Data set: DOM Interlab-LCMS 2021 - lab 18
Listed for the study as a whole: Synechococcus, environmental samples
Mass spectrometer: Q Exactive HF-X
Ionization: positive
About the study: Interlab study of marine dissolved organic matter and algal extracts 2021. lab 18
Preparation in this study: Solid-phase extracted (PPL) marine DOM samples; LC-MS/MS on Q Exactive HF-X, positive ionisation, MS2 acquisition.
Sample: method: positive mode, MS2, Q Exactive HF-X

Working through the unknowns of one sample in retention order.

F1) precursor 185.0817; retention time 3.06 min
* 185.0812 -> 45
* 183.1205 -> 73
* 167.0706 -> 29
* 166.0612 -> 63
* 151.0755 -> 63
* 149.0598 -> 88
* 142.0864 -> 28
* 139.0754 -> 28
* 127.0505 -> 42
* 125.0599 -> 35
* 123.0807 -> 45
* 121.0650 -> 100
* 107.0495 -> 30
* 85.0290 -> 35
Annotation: Mass differences fit H2O to 167.0706, 2 H2O to 149.0598, C2H4O2 to 125.0599, CH2O2 + H2O to 121.0650. C9H13O4+; most likely C9H12O4 as [M+H]+. No structure assigned. Confidence 0.84.

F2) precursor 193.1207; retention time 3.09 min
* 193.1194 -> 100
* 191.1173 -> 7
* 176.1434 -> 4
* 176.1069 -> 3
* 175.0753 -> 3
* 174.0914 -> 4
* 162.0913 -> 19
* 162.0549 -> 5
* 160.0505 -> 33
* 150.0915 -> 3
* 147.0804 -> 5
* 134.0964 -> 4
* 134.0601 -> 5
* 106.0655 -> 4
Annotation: Fragments with one fitting formula: 134.0964 C9H12N+. No confident formula. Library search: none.

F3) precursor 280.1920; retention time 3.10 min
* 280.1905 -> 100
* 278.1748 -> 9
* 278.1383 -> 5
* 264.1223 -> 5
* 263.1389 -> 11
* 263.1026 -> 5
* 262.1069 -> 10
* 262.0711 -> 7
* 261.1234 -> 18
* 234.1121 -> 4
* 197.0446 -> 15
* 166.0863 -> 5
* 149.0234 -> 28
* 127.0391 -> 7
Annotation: No confident formula. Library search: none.

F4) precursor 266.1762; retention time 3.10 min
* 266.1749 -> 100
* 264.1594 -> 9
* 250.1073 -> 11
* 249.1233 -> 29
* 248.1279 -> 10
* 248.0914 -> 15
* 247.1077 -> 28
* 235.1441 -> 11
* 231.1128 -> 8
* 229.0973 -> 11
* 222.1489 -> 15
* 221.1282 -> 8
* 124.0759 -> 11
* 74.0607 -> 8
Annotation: Tentative composition C15H24NO3+. A better scan would help confirm this.

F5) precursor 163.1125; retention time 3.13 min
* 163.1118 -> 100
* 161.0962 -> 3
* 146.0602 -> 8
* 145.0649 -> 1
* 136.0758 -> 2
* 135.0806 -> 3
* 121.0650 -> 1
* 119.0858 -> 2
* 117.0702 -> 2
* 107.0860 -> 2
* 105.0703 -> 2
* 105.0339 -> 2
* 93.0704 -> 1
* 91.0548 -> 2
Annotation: Mass differences fit C2H4 to 135.0806, C3H6 to 121.0650, C2H6O to 117.0702. Ion formula C11H15O+; adduct and structure open. Confidence 0.97.

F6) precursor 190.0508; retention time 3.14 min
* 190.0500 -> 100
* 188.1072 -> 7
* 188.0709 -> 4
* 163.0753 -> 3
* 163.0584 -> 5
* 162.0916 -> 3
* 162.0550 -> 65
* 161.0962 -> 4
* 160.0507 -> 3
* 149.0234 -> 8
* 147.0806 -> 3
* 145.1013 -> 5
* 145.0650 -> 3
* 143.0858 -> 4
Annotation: Mass differences fit CO to 162.0550. C10H8NO3+; most likely C10H7NO3 as [M+H]+. No structure assigned. Confidence 0.89.
Ranked candidates for C10H7NO3 [M+H]+: Kynurenic acid, O=C(O)c1cc(=O)c2ccccc2[nH]1 (0.09); 8-hydroxy-2-quinolinecarboxylic acid, O=C(O)c1ccc2cccc(O)c2n1 (0.08); (8-hydroxyquinolin-2-yl) formate, O=COc1ccc2cccc(O)c2n1 (0.07); other (0.76)

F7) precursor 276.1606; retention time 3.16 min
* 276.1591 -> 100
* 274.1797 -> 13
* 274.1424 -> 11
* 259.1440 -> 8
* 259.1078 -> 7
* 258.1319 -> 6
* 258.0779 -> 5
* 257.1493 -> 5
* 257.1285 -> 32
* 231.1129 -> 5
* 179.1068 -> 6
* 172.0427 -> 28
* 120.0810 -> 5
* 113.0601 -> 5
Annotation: Tentative composition C16H22NO3+.

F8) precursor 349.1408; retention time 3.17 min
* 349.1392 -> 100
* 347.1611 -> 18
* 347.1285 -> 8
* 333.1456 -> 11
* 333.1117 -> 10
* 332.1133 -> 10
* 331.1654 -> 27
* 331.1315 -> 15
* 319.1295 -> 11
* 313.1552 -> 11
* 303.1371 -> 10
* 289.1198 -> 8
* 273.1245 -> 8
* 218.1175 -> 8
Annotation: Mass differences fit NH3 to 332.1133, CH2O to 319.1295, C2H4O2 to 289.1198. C17H21N2O6+; most likely C17H20N2O6 as [M+H]+. No structure assigned. A better scan would help confirm this. Confidence 0.78.

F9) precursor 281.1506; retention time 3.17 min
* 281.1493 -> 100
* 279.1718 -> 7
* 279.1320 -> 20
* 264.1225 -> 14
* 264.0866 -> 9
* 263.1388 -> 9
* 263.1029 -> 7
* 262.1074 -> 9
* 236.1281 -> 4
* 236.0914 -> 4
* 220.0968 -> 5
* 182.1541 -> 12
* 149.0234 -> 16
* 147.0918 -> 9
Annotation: Mass differences fit H2O to 263.1388, CH3NO to 236.1281, C2H7N to 236.0914. Ion formula C14H21N2O4+; adduct and structure open. Confidence 0.98.

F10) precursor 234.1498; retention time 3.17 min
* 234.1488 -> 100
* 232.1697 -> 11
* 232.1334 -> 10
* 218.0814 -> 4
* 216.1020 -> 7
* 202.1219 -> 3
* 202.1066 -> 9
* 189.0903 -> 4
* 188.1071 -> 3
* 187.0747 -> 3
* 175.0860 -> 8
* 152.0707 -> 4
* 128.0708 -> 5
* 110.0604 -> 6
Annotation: Mass differences fit C2H6O to 188.1071. Tentative composition C14H20NO2+.

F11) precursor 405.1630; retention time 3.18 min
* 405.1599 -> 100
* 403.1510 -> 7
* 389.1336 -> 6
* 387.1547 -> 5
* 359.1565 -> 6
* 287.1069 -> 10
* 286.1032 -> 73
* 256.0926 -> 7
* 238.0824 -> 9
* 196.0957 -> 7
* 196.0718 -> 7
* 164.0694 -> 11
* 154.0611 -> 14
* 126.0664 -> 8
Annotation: Fragments with one fitting formula: 154.0611 C6H8N3O2+, 126.0664 C5H8N3O+. Ranked ion formulas (unconfirmed): C15H25N4O9+ (score 0.60, explains 78%). If right, neutral C15H24N4O9, [M+H]+. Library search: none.

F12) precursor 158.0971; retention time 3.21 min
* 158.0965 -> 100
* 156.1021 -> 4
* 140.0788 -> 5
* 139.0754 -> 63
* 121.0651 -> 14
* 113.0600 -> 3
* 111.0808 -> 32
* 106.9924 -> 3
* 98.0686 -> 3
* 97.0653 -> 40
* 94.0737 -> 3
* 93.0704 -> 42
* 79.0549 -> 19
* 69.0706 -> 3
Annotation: Tentative composition C11H12N+.

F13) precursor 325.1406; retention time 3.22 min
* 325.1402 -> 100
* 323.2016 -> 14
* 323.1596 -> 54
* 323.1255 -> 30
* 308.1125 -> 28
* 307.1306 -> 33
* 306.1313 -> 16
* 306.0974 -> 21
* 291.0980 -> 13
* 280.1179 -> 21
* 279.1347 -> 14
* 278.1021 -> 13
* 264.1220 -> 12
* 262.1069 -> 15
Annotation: Mass differences fit NH3 to 308.1125, H2O to 307.1306, CH3NO to 280.1179, CH2O2 to 279.1347. Ion formula C15H21N2O6+; adduct and structure open. Confidence 0.96.

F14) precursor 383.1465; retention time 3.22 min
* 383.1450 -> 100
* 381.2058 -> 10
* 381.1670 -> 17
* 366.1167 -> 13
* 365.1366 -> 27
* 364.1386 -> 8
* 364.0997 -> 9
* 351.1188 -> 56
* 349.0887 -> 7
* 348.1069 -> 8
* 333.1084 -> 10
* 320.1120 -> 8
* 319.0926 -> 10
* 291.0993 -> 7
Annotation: Mass differences fit H2O to 365.1366, CH4O to 351.1188. C17H23N2O8+; most likely C17H22N2O8 as [M+H]+. No structure assigned. A better scan would help confirm this. Confidence 0.87.

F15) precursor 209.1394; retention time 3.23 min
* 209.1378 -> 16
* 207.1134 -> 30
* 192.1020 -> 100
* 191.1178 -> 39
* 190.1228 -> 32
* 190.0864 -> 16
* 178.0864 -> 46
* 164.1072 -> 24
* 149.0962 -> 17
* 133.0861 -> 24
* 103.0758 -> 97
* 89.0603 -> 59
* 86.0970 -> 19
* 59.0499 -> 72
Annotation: Fragments with one fitting formula: 103.0758 C5H11O2+, 89.0603 C4H9O2+, 86.0970 C5H12N+, 59.0499 C3H7O+. Often a marker: 89.0603 (polyethylene glycol unit), 86.0970 (leucine or isoleucine immonium); isomers are possible. No confident formula. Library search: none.

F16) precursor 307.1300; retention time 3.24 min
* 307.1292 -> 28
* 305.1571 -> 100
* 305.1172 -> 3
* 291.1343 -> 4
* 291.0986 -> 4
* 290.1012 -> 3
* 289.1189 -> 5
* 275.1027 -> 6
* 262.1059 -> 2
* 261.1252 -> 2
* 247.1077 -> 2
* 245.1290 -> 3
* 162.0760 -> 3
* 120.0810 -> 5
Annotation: Tentative composition C15H19N2O5+. A better scan would help confirm this.

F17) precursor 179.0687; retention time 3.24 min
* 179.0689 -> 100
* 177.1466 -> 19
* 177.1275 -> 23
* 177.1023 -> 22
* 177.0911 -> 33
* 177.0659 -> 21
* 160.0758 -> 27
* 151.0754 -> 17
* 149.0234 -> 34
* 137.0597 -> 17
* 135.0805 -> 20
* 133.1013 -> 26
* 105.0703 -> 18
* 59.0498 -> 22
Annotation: Ion formula C8H12NaO3+; adduct and structure open. Another ion of the same compound would help confirm this.

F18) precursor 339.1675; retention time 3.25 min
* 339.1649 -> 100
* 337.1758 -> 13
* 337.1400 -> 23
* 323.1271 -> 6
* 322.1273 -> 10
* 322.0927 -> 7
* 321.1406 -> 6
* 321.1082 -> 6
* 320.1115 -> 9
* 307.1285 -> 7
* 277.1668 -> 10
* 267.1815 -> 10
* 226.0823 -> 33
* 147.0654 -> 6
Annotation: No confident formula. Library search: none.

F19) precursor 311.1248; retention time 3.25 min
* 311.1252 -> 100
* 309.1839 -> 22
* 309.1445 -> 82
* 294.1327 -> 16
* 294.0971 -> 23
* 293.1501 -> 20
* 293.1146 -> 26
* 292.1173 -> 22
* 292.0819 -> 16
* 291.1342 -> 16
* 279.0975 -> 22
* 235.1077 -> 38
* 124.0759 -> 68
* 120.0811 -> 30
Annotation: Mass differences fit NH3 to 294.0971, H2O to 293.1146, CH4O to 279.0975. C14H19N2O6+; most likely C14H18N2O6 as [M+H]+. No structure assigned. Confidence 0.84.

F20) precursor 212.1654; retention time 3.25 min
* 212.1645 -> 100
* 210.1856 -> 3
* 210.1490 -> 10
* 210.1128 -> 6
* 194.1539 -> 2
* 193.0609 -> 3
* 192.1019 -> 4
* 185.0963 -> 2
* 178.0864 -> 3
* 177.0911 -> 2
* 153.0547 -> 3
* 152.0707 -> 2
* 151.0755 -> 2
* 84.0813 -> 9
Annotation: Mass differences fit H2O to 194.1539. C12H22NO2+; most likely C12H21NO2 as [M+H]+. No structure assigned.

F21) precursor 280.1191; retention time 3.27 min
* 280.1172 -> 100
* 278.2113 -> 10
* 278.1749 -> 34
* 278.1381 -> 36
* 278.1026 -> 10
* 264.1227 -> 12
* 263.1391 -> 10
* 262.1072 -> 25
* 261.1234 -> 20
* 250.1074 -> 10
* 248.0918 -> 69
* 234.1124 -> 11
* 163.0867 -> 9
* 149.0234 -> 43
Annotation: Mass differences fit H2O to 262.1072, CH2O to 250.1074, CH4O to 248.0918, CH2O2 to 234.1124. C14H18NO5+; most likely C14H17NO5 as [M+H]+. No structure assigned. Confidence 0.85.

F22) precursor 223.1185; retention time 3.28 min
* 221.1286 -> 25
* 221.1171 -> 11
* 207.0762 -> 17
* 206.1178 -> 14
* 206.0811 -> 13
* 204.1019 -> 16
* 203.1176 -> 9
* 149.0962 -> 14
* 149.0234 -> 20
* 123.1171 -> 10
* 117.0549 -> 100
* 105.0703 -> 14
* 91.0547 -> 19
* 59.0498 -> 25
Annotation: C9H19O6+; most likely C9H18O6 as [M+H]+. No structure assigned. Confidence 0.72.

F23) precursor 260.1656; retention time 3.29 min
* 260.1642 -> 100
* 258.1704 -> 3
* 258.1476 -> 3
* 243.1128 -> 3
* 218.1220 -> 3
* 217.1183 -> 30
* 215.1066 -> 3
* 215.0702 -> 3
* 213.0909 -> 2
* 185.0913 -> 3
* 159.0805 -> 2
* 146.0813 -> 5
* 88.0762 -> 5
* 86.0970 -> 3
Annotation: Mass differences fit C2H7N to 215.1066. Tentative composition C16H22NO2+.

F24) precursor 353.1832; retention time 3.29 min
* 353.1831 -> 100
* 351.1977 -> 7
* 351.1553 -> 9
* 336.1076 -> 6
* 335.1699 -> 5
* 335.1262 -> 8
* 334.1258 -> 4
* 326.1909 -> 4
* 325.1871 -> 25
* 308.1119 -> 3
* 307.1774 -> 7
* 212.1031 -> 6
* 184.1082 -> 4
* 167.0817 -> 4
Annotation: Mass differences fit CO to 325.1871, CH2O2 to 307.1774. Tentative composition C16H25N4O5+.

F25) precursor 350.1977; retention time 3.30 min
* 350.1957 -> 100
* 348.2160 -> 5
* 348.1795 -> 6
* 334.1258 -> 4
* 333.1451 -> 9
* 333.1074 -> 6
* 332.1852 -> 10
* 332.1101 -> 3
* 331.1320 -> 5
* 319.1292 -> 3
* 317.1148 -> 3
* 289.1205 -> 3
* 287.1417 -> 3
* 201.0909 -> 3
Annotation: Tentative composition C19H28NO5+.

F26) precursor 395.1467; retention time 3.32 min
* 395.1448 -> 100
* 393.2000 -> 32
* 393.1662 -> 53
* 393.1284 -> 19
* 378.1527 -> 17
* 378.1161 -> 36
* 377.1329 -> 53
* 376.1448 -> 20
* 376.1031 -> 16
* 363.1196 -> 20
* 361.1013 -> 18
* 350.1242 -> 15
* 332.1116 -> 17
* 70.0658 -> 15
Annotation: Mass differences fit CH4O to 363.1196, CH3NO to 350.1242. Fragments with one fitting formula: 70.0658 C4H8N+. Often a marker: 70.0658 (proline immonium); isomers are possible. No confident formula. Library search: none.

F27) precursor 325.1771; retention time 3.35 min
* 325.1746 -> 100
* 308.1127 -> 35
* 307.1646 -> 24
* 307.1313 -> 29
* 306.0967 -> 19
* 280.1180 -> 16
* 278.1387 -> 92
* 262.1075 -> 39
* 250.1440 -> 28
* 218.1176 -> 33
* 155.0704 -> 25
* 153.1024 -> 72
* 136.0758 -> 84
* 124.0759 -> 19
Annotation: Mass differences fit C2H7N to 280.1180, C2H5NO2 to 250.1440. Ranked ion formulas (unconfirmed): C16H25N2O5+ (score 0.88, explains 74%). If right, neutral C16H24N2O5, [M+H]+. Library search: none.

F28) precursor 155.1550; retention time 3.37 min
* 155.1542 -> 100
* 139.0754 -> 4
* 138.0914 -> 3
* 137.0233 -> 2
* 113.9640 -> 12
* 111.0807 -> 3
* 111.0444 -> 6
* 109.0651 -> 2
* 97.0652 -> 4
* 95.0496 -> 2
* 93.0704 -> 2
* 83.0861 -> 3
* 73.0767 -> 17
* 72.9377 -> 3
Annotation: C9H19N2+; most likely C9H18N2 as [M+H]+. No structure assigned.

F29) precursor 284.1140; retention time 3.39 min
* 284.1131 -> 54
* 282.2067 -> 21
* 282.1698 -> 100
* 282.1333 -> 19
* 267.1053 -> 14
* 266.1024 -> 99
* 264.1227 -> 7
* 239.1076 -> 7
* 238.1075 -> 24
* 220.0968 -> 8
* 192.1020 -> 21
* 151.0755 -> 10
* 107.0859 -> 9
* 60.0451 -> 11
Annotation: Mass differences fit H2O to 266.1024, CH2O2 to 238.1075. C13H18NO6+; most likely C13H17NO6 as [M+H]+. No structure assigned. Confidence 0.84.
